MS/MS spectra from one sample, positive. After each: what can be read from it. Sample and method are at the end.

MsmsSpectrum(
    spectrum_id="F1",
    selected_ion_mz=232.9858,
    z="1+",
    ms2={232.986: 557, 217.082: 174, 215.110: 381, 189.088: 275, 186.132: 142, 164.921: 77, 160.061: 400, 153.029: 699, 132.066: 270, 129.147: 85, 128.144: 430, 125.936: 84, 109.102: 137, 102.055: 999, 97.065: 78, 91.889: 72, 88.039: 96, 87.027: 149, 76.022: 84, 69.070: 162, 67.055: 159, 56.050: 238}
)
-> Mass differences fit SO3 to 153.029. Eluted at 3.5 min.

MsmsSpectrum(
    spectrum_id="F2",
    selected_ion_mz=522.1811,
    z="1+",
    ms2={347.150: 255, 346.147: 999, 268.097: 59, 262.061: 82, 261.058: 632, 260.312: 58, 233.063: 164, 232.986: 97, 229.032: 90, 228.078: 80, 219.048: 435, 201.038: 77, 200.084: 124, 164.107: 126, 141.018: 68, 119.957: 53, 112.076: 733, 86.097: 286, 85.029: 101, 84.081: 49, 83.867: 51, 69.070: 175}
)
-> By mass alone: 164.107 C10H14NO+, 141.018 C6H5O4+, 112.076 C6H10NO+, 86.097 C5H12N+, 85.029 C4H5O2+, 69.070 C5H9+. Eluted at 3.5 min.

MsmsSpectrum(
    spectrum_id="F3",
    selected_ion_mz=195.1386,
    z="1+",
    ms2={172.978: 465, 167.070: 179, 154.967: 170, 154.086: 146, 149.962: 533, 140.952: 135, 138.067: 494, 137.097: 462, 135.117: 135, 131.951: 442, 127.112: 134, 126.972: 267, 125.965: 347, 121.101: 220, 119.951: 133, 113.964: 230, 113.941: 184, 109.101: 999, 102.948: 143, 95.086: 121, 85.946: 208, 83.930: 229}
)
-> Likely formula C12H18O2 ([M+H]+, ion C12H19O2+). Eluted at 3.5 min.

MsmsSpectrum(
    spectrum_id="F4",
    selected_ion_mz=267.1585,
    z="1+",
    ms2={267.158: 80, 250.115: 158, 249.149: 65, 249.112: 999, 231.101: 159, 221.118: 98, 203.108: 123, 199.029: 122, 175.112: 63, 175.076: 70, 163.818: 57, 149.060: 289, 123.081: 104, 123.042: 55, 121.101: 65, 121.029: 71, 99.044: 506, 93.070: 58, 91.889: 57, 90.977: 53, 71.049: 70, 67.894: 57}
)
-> The ion is C15H23O4+. A better scan would help confirm this. Some main peaks are unassigned, so the spectrum may be mixed. Eluted at 3.5 min.

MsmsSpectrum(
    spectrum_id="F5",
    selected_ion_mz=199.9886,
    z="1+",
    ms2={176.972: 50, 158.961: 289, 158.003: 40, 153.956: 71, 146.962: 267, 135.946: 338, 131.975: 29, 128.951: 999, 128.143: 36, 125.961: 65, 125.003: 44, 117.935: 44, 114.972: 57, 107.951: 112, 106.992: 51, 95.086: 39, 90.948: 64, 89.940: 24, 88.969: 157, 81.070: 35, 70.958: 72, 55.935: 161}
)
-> Reads as inorganic or metal-containing ion. Eluted at 3.5 min.

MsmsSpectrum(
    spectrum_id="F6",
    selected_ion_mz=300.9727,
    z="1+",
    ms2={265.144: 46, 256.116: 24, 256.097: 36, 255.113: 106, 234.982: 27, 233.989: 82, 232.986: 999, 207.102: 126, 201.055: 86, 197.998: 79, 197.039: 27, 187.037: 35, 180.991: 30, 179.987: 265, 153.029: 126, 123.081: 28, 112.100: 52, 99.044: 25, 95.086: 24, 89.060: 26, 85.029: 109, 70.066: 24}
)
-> Reads as inorganic or metal-containing ion. A better scan would help confirm this. Eluted at 3.5 min.

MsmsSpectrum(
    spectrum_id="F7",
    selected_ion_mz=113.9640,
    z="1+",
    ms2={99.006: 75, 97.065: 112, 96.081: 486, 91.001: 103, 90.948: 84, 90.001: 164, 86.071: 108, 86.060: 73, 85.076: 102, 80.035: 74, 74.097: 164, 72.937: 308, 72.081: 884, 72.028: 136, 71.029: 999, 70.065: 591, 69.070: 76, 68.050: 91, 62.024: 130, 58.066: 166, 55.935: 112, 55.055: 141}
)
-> No confident match or formula. Eluted at 3.5 min.

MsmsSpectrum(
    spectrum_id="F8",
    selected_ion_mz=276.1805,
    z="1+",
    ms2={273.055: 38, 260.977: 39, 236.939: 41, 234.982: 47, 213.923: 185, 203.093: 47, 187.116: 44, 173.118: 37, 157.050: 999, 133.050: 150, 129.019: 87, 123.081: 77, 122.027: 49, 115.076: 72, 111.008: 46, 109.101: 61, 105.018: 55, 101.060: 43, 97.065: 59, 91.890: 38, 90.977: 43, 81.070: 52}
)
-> Ion formula probably C13H26NO5+. A better scan would help confirm this. Some main peaks are unassigned, so the spectrum may be mixed. Eluted at 3.6 min.

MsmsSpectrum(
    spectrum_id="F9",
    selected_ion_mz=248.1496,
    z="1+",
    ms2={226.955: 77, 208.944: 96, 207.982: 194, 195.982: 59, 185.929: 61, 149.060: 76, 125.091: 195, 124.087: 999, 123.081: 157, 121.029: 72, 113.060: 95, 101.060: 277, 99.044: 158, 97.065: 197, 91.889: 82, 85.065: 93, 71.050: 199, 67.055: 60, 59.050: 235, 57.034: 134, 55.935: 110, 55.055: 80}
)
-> Ion formula probably C11H22NO5+. A better scan would help confirm this. Eluted at 3.6 min.

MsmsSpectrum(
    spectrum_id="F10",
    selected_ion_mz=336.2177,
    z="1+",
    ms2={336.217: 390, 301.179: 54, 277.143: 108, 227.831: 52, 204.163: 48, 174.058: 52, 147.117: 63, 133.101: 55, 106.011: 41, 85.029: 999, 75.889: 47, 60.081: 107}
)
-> A weak lead: CAR 12:4, C19H29NO4, [M+H]+. Eluted at 3.6 min.
Annotated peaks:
- 60.081 = C3H10N+
- 85.029 = C4H5O2+
- 133.101 = C10H13+
- 147.117 = C11H15+ loss of C8H15NO4
- 277.143 = C16H21O4+ loss of C3H9N
- 301.179 = C19H25O3+ loss of H2O + NH3
- 336.217 = C19H30NO4+ (precursor)

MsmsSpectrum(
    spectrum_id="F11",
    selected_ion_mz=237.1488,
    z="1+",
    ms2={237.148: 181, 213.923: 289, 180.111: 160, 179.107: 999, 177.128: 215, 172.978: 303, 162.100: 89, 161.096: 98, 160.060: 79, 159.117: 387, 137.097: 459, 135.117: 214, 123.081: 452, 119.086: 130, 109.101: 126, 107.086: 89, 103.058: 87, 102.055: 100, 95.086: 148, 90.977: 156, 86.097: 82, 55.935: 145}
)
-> Likely formula C14H20O3 ([M+H]+, ion C14H21O3+). Eluted at 3.6 min.
Ranked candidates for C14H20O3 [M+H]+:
- 0.47 CC(=O)C=C(C)C12OOC(C=C1C)CC2(C)C
- 0.12 CC(=O)C=C(C)C12OC1(C)C1OC1CC2(C)C
- 0.10 4-[5-(4-oxopentan-2-yl)furan-2-yl]pentan-2-one, CC(=O)CC(C)c1ccc(C(C)CC(C)=O)o1
- 0.31 none of these
Annotated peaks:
- 95.086 = C7H11+ loss of C7H10O3
- 107.086 = C8H11+ loss of C6H10O3
- 109.101 = C8H13+ loss of C6H8O3
- 119.086 = C9H11+ loss of C5H10O3
- 123.081 = C8H11O+ loss of C6H10O2
- 135.117 = C10H15+ loss of C4H6O3
- 137.097 = C9H13O+ loss of C5H8O2
- 159.117 = C12H15+ loss of C2H6O3
- 161.096 = C11H13O+ loss of C3H8O2
- 177.128 = C12H17O+ loss of C2H4O2
- 179.107 = C11H15O2+ loss of C3H6O
- 237.148 = C14H21O3+ (precursor)

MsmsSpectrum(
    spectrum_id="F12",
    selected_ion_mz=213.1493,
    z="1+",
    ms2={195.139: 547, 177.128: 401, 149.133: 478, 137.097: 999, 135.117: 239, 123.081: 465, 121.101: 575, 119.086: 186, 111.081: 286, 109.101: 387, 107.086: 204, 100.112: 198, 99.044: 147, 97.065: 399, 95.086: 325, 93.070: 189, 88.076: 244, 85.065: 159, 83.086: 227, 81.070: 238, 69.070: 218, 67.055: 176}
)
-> Likely formula C12H20O3 ([M+H]+, ion C12H21O3+). Eluted at 3.6 min.
Annotated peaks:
- 67.055 = C5H7+ loss of C7H14O3
- 69.070 = C5H9+ loss of C7H12O3
- 81.070 = C6H9+ loss of C6H12O3
- 83.086 = C6H11+ loss of C6H10O3
- 85.065 = C5H9O+ loss of C7H12O2
- 93.070 = C7H9+ loss of C5H12O3
- 95.086 = C7H11+ loss of C5H10O3
- 97.065 = C6H9O+ loss of C6H12O2
- 99.044 = C5H7O2+ loss of C7H14O
- 107.086 = C8H11+ loss of C4H10O3
- 109.101 = C8H13+ loss of C4H8O3
- 111.081 = C7H11O+ loss of C5H10O2
- 119.086 = C9H11+ loss of C3H10O3
- 121.101 = C9H13+ loss of C3H8O3
- 123.081 = C8H11O+ loss of C4H10O2
- 135.117 = C10H15+ loss of C2H6O3
- 137.097 = C9H13O+ loss of C3H8O2
- 149.133 = C11H17+ loss of CH2O2 + H2O
- 177.128 = C12H17O+ loss of 2 H2O
- 195.139 = C12H19O2+ loss of H2O

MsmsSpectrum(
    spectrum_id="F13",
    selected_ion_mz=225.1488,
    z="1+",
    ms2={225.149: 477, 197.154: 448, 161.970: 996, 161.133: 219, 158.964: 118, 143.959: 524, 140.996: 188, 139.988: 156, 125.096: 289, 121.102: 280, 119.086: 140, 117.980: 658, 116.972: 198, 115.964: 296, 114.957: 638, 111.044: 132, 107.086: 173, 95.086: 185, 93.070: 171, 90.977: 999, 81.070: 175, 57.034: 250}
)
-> The ion is C13H21O3+. A better scan would help confirm this. Some main peaks are unassigned, so the spectrum may be mixed. Eluted at 3.6 min.

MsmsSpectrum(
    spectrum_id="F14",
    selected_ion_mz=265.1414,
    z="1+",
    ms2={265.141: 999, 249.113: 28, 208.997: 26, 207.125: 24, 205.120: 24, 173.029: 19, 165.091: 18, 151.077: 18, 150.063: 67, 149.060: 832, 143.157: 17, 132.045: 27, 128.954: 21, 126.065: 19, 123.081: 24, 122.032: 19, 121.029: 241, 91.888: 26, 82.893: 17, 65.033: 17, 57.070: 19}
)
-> The ion is C13H22NaO4+. This ion alone may not settle the call. Eluted at 3.6 min.

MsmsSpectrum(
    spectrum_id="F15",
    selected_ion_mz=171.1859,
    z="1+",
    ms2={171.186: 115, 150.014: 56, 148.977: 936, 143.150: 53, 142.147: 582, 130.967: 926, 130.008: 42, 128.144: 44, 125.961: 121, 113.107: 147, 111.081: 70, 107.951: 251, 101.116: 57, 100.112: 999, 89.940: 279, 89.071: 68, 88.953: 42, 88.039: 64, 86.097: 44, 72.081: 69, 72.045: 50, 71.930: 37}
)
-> The ion is C10H23N2+. A better scan would help confirm this. Some main peaks are unassigned, so the spectrum may be mixed. Eluted at 3.6 min.

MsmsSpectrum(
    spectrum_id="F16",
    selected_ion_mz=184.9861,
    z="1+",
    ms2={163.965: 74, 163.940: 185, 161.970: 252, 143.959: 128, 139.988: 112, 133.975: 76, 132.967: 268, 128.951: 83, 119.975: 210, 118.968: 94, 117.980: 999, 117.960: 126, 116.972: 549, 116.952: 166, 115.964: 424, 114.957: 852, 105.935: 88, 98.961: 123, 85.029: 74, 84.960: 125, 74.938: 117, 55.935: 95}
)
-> Reads as inorganic or metal-containing ion. Eluted at 3.6 min.

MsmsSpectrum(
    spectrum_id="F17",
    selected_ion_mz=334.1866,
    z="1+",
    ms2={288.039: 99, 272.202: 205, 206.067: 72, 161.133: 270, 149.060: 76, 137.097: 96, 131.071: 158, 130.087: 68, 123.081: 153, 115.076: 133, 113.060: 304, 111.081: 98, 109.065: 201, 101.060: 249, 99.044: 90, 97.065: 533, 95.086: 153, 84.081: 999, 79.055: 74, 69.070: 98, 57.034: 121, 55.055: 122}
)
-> Ion formula probably C15H28NO7+. A better scan would help confirm this. Eluted at 3.6 min.
Annotated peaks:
- 55.055 = C4H7+
- 57.034 = C3H5O+
- 69.070 = C5H9+
- 79.055 = C6H7+
- 84.081 = C5H10N+
- 95.086 = C7H11+
- 97.065 = C6H9O+
- 99.044 = C5H7O2+
- 101.060 = C5H9O2+
- 109.065 = C7H9O+
- 111.081 = C7H11O+
- 113.060 = C6H9O2+
- 115.076 = C6H11O2+
- 123.081 = C8H11O+
- 130.087 = C6H12NO2+
- 131.071 = C6H11O3+
- 137.097 = C9H13O+ loss of C6H15NO6
- 149.060 = C9H9O2+ loss of C6H19NO5
- 161.133 = C12H17+ loss of C3H11NO7
- 206.067 = C7H12NO6+ loss of C8H16O

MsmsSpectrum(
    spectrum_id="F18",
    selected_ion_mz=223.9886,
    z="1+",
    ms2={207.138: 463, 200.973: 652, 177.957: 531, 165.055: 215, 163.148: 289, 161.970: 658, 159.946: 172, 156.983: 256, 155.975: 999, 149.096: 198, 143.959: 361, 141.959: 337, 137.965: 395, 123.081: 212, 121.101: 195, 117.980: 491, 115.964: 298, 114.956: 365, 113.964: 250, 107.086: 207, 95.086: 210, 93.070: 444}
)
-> Reads as inorganic or metal-containing ion. A better scan would help confirm this. Eluted at 3.6 min.

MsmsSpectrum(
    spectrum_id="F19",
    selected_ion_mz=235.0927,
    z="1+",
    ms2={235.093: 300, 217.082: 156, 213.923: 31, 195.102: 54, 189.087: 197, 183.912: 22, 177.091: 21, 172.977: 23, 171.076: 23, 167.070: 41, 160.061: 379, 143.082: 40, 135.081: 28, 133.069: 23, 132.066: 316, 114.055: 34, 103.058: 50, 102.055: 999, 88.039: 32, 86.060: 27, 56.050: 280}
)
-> [M+H]+ of C8H14N2O6, probably Ethylenediaminetriacetic acid, O=C(O)CNCCN(CC(=O)O)CC(=O)O. Eluted at 3.7 min.
Ranked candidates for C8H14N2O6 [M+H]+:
- 0.70 Ethylenediaminetriacetic acid, O=C(O)CNCCN(CC(=O)O)CC(=O)O
- 0.30 none of these
Annotated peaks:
- 56.050 = C3H6N+ loss of C5H9NO6
- 102.055 = C4H8NO2+ (piece *CCNCC(=O)O)
- 132.066 = C5H10NO3+ loss of C3H5NO3
- 143.082 = C6H11N2O2+ loss of C2H4O4
- 160.061 = C6H10NO4+ (piece *CCN(CC(=O)O)CC(=O)O)
- 189.087 = C7H13N2O4+ loss of CH2O2
- 217.082 = C8H13N2O5+ loss of H2O
- 235.093 = C8H15N2O6+ (precursor)

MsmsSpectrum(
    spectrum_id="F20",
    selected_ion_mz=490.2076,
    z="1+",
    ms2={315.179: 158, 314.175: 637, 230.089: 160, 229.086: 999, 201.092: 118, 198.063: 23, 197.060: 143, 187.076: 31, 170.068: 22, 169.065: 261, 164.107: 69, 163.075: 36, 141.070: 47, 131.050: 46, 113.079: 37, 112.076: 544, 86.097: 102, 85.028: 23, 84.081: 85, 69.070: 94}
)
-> Likely formula C25H31NO9 ([M+H]+, ion C25H32NO9+). Eluted at 3.7 min.
Ranked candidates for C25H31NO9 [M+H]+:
- 0.15 COc1cc(C=CC=CC=CC(=O)N2CCCCC2)ccc1OC1OC(C(=O)O)C(O)C(O)C1O (in silico)
- 0.85 none of these
Annotated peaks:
- 69.070 = C5H9+
- 84.081 = C5H10N+
- 86.097 = C5H12N+
- 112.076 = C6H10NO+
- 131.050 = C9H7O+
- 141.070 = C11H9+
- 164.107 = C10H14NO+
- 169.065 = C12H9O+
- 197.060 = C13H9O2+
- 201.092 = C13H13O2+
- 229.086 = C14H13O3+
- 314.175 = C19H24NO3+ loss of C6H8O6

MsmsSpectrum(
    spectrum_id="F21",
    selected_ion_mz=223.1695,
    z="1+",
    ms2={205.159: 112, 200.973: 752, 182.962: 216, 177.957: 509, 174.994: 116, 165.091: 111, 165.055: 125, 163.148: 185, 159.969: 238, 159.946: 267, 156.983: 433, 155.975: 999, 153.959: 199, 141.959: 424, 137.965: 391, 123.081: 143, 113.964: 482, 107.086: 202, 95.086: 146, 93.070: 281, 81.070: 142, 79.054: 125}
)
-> Ion formula probably C14H23O2+. Some main peaks are unassigned, so the spectrum may be mixed. Eluted at 3.7 min.

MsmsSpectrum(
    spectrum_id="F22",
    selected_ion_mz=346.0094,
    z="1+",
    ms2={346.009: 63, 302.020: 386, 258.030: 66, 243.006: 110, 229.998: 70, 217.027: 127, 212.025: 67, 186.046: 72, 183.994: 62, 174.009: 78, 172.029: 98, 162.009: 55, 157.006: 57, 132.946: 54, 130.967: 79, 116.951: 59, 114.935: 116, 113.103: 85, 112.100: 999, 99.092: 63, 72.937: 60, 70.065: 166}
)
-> Likely iron adduct ion: FeC10H14N2O8+. A better scan would help confirm this. Eluted at 3.8 min.

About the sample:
Organism or sample type: Homo sapiens
MS platform: Q Exactive
Study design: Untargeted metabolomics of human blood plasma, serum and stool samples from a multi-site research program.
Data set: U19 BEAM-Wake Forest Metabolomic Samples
Tags: Serum, Plasma, Fecal
